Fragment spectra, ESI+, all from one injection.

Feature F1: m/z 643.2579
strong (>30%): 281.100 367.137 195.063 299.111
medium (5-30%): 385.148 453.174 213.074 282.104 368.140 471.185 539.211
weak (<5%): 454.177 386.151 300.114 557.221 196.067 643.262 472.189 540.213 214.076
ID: Likely CC(O)CC(=O)OC(C)CC(=O)OC(C)CC(=O)OC(C)CC(=O)OC(C)CC(=O)OC(C)CC(=O)OC(C)CC(=O)O (C28H44O15, [M+Na]+). Class: Carboxylic acids and derivatives. Estimated probability 0.80. Retention 14.6 min.
Structure candidates for C28H44O15 [M+Na]+, most likely first: CC(O)CC(=O)OC(C)CC(=O)OC(C)CC(=O)OC(C)CC(=O)OC(C)CC(=O)OC(C)CC(=O)OC(C)CC(=O)O 80%; not listed 20%
Peak formulas, by exact mass: 195.063: C8H12NaO4+; 213.074: C8H14NaO5+; 281.100: C12H18NaO6+; 299.111: C12H20NaO7+; 367.137: C16H24NaO8+; 385.148: C16H26NaO9+; 453.174: C20H30NaO10+ (loss of C8H14O5); 471.185: C20H32NaO11+ (loss of C8H12O4); 539.211: C24H36NaO12+ (loss of C4H8O3); 643.262: precursor

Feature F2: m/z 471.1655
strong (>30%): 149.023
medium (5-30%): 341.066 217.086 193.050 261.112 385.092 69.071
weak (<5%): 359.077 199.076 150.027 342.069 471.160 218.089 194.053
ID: Best ion formula, uncertain: C25H27O9+. Another ion of the same compound would help confirm this. Estimated probability 0.87. Retention 14.6 min.
Peak formulas, by exact mass: 69.071: C5H9+; 149.023: C8H5O3+; 193.050: C10H9O4+; 199.076: C13H11O2+; 217.086: C13H13O3+; 261.112: C15H17O4+; 341.066: C18H13O7+ (loss of C7H14O2); 359.077: C18H15O8+ (loss of C7H12O); 385.092: C20H17O8+ (loss of C5H10O)

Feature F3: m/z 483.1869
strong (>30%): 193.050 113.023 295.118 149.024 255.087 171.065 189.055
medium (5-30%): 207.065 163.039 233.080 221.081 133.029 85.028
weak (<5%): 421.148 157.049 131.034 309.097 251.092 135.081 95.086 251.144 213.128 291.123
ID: Best ion formula, uncertain: C23H31O11+. Estimated probability 0.82. Retention 14.6 min.
Peak formulas, by exact mass: 85.028: C4H5O2+; 113.023: C5H5O3+; 133.029: C8H5O2+; 149.024: C8H5O3+; 163.039: C9H7O3+; 171.065: C8H11O4+; 189.055: C11H9O3+; 193.050: C10H9O4+; 207.065: C11H11O4+; 221.081: C12H13O4+; 233.080: C13H13O4+; 255.087: C12H15O6+; 295.118: C15H19O6+ (loss of C8H12O5)

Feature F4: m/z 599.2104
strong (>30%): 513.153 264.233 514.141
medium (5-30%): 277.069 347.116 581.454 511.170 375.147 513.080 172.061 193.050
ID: Best ion formula, uncertain: C29H36NaO12+. This scan alone may not settle the call. Retention 14.6 min.

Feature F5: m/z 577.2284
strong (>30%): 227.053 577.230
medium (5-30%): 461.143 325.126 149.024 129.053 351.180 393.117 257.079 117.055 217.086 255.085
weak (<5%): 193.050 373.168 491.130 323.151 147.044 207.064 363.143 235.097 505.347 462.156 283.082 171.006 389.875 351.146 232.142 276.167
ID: Best ion formula, uncertain: C27H38NaO12+. Estimated probability 0.51. Retention 14.7 min.
Peak formulas, by exact mass: 117.055: C5H9O3+; 129.053: C4H10NaO3+; 149.024: C8H5O3+; 217.086: C13H13O3+; 227.053: C8H12NaO6+; 255.085: C10H16NaO6+; 257.079: C13H14NaO4+; 325.126: C14H22NaO7+; 351.180: C19H27O6+; 393.117: C17H22NaO9+ (loss of C10H16O3); 461.143: C21H26NaO10+ (loss of C6H12O2); 577.230: precursor

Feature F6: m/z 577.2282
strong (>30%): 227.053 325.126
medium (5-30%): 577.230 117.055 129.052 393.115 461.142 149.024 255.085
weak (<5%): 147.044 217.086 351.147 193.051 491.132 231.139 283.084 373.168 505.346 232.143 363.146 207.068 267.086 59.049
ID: Likely formula C27H38O12 ([M+Na]+, ion C27H38NaO12+). Estimated probability 0.90. Retention 14.7 min.
Peak formulas, by exact mass: 117.055: C5H9O3+; 129.052: C4H10NaO3+; 147.044: C9H7O2+; 149.024: C8H5O3+; 217.086: C13H13O3+; 227.053: C8H12NaO6+; 255.085: C10H16NaO6+; 325.126: C14H22NaO7+; 393.115: C17H22NaO9+ (loss of C10H16O3); 461.142: C21H26NaO10+ (loss of C6H12O2); 577.230: precursor

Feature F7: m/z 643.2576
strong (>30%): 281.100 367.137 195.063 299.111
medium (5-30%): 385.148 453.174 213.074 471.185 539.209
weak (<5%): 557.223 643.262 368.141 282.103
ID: Likely CC(O)CC(=O)OC(C)CC(=O)OC(C)CC(=O)OC(C)CC(=O)OC(C)CC(=O)OC(C)CC(=O)OC(C)CC(=O)O (C28H44O15, [M+Na]+). Class: Carboxylic acids and derivatives. Estimated probability 0.80. Retention 14.7 min.
Structure candidates for C28H44O15 [M+Na]+, most likely first: CC(O)CC(=O)OC(C)CC(=O)OC(C)CC(=O)OC(C)CC(=O)OC(C)CC(=O)OC(C)CC(=O)OC(C)CC(=O)O 80%; not listed 20%
Peak formulas, by exact mass: 195.063: C8H12NaO4+; 213.074: C8H14NaO5+; 281.100: C12H18NaO6+; 299.111: C12H20NaO7+; 367.137: C16H24NaO8+; 385.148: C16H26NaO9+; 453.174: C20H30NaO10+ (loss of C8H14O5); 539.209: C24H36NaO12+ (loss of C4H8O3); 557.223: C26H37O13+ (loss of C2H7NaO2); 643.262: precursor

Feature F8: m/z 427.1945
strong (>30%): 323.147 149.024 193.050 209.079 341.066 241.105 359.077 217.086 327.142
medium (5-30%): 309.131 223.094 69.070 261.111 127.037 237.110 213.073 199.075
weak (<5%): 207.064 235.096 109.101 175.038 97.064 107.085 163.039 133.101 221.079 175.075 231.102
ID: Candidate ion formulas, none certain: C19H32NaO9+ 0.22. Low-mass fragments fit 69.070 C5H9+. Retention 14.8 min.

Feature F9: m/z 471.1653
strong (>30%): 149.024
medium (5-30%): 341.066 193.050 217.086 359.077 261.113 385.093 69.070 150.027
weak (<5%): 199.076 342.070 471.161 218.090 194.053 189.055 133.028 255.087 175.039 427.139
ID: Best ion formula, uncertain: C25H27O9+. Another ion of the same compound would help confirm this. Estimated probability 0.83. Retention 14.8 min.
Peak formulas, by exact mass: 69.070: C5H9+; 149.024: C8H5O3+; 193.050: C10H9O4+; 199.076: C13H11O2+; 217.086: C13H13O3+; 261.113: C15H17O4+; 341.066: C18H13O7+ (loss of C7H14O2); 359.077: C18H15O8+ (loss of C7H12O); 385.093: C20H17O8+ (loss of C5H10O); 471.161: precursor

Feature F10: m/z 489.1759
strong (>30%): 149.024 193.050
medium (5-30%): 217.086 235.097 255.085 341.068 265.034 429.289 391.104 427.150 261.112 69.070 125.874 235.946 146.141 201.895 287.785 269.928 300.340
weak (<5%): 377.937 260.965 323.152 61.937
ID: Likely formula C25H28O10 ([M+H]+, ion C25H29O10+). Estimated probability 0.88. Retention 14.9 min.
Peak formulas, by exact mass: 69.070: C5H9+; 149.024: C8H5O3+; 193.050: C10H9O4+; 217.086: C13H13O3+; 235.097: C13H15O4+; 261.112: C15H17O4+; 265.034: C12H9O7+

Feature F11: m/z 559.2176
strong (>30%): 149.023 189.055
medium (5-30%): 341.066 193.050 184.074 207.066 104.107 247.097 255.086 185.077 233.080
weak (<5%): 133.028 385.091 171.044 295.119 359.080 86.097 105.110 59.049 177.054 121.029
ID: Best ion formula, uncertain: C29H35O11+. Estimated probability 0.68. Retention 14.9 min.
Peak formulas, by exact mass: 133.028: C8H5O2+; 149.023: C8H5O3+; 184.074: C9H12O4+•; 189.055: C11H9O3+; 193.050: C10H9O4+; 207.066: C11H11O4+; 233.080: C13H13O4+; 247.097: C14H15O4+; 255.086: C12H15O6+; 341.066: C18H13O7+; 385.091: C20H17O8+ (loss of C9H18O3)

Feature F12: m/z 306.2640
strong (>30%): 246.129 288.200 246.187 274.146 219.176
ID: Best ion formula, uncertain: C16H36NO4+. This scan alone may not settle the call. Retention 14.9 min.

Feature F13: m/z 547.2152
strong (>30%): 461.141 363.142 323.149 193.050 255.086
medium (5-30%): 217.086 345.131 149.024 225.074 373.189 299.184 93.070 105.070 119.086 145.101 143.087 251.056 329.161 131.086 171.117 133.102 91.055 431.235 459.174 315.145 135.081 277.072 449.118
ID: Likely formula C26H36O11 ([M+Na]+, ion C26H36NaO11+). Estimated probability 0.89. Retention 14.9 min.
Peak formulas, by exact mass: 91.055: C7H7+; 93.070: C7H9+; 105.070: C8H9+; 119.086: C9H11+; 131.086: C10H11+; 133.102: C10H13+; 135.081: C9H11O+; 143.087: C11H11+; 145.101: C11H13+; 149.024: C8H5O3+; 171.117: C13H15+; 193.050: C10H9O4+; 217.086: C13H13O3+; 225.074: C9H14NaO5+; 255.086: C12H15O6+; 277.072: C14H13O6+; 299.184: C14H28NaO5+; 315.145: C15H23O7+; 323.149: C17H23O6+; 345.131: C17H22NaO6+; 363.142: C17H24NaO7+ (loss of C9H12O4); 461.141: C21H26NaO10+ (loss of C5H10O)

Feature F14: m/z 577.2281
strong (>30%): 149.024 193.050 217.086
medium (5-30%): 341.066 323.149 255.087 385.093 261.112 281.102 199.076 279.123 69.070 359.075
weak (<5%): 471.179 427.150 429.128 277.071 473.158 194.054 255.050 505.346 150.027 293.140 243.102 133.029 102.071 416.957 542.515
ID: Likely formula C29H36O12 ([M+H]+, ion C29H37O12+). Estimated probability 0.73. Retention 15.0 min.
Peak formulas, by exact mass: 69.070: C5H9+; 149.024: C8H5O3+; 193.050: C10H9O4+; 199.076: C13H11O2+; 217.086: C13H13O3+; 255.087: C12H15O6+; 261.112: C15H17O4+; 279.123: C15H19O5+; 281.102: C14H17O6+; 323.149: C17H23O6+; 341.066: C18H13O7+; 385.093: C20H17O8+ (loss of C9H20O4)

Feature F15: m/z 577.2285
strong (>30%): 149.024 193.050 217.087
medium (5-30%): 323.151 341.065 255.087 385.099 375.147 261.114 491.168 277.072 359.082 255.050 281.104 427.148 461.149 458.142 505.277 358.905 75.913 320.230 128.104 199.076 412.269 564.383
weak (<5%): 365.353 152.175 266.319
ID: Best ion formula, uncertain: C29H37O12+. This scan alone may not settle the call. Estimated probability 0.79. Retention 15.0 min.
Peak formulas, by exact mass: 149.024: C8H5O3+; 193.050: C10H9O4+; 199.076: C13H11O2+; 217.087: C13H13O3+; 255.050: C11H11O7+; 255.087: C12H15O6+; 277.072: C14H13O6+; 341.065: C18H13O7+

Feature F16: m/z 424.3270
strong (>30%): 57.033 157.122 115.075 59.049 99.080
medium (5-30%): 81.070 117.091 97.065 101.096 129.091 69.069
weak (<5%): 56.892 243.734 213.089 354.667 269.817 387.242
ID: Tentatively C=CCOCC(C)OCC(C)OCC(C)OCC(C)OCC(C)OCC(C)O (C21H42O7, [M+NH4]+). Class: Organooxygen compounds. Estimated probability 0.62. Retention 15.0 min.
Structure candidates for C21H42O7 [M+NH4]+, most likely first: C=CCOCC(C)OCC(C)OCC(C)OCC(C)OCC(C)OCC(C)O 62%; C=CCOC(C)COC(C)COC(C)COC(C)COC(C)COC(C)CO (in silico) 3%; not listed 35%
Peak formulas, by exact mass: 57.033: C3H5O+; 59.049: C3H7O+; 69.069: C5H9+; 81.070: C6H9+; 97.065: C6H9O+; 99.080: C6H11O+; 101.096: C6H13O+; 115.075: C6H11O2+; 117.091: C6H13O2+; 129.091: C7H13O2+; 157.122: C9H17O2+

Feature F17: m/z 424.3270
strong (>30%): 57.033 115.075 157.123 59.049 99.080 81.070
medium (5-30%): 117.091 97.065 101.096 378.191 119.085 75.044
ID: Tentatively C=CCOCC(C)OCC(C)OCC(C)OCC(C)OCC(C)OCC(C)O (C21H42O7, [M+NH4]+). Estimated probability 0.62. Retention 15.1 min.
Structure candidates for C21H42O7 [M+NH4]+, most likely first: C=CCOCC(C)OCC(C)OCC(C)OCC(C)OCC(C)OCC(C)O 62%; C=CCOC(C)COC(C)COC(C)COC(C)COC(C)COC(C)CO (in silico) 3%; not listed 35%
Peak formulas, by exact mass: 57.033: C3H5O+; 59.049: C3H7O+; 75.044: C3H7O2+; 81.070: C6H9+; 97.065: C6H9O+; 99.080: C6H11O+; 101.096: C6H13O+; 115.075: C6H11O2+; 117.091: C6H13O2+; 119.085: C9H11+; 157.123: C9H17O2+

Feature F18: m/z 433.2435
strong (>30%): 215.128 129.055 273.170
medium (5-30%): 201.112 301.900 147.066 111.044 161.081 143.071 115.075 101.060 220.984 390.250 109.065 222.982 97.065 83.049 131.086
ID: Likely formula C21H36O9 ([M+H]+, ion C21H37O9+). Estimated probability 0.70. Retention 15.1 min.
Peak formulas, by exact mass: 83.049: C5H7O+; 97.065: C6H9O+; 101.060: C5H9O2+; 109.065: C7H9O+; 111.044: C6H7O2+; 115.075: C6H11O2+; 129.055: C6H9O3+; 131.086: C10H11+; 143.071: C7H11O3+; 147.066: C6H11O4+; 161.081: C7H13O4+; 201.112: C10H17O4+; 215.128: C11H19O4+; 273.170: C14H25O5+ (loss of C7H12O4)

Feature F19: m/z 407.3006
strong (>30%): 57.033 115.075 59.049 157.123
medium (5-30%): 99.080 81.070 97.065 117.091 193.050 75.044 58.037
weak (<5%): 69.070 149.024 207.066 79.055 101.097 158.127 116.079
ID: Tentatively C=CCOCC(C)OCC(C)OCC(C)OCC(C)OCC(C)OCC(C)O (C21H42O7, [M+H]+). Class: Organooxygen compounds. Estimated probability 0.55. Retention 15.1 min.
Structure candidates for C21H42O7 [M+H]+, most likely first: C=CCOCC(C)OCC(C)OCC(C)OCC(C)OCC(C)OCC(C)O 55%; not listed 45%
Peak formulas, by exact mass: 57.033: C3H5O+; 59.049: C3H7O+; 69.070: C5H9+; 75.044: C3H7O2+; 81.070: C6H9+; 97.065: C6H9O+; 99.080: C6H11O+; 115.075: C6H11O2+; 117.091: C6H13O2+; 157.123: C9H17O2+

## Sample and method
Source given for the study: environmental samples
Mass spectrometer: Q Exactive
Preparation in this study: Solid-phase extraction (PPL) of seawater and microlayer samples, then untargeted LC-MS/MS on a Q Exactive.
Material: total organic matter
Extract: solid-phase extraction (PPL)
Setting: seaspray mesocosm
Project: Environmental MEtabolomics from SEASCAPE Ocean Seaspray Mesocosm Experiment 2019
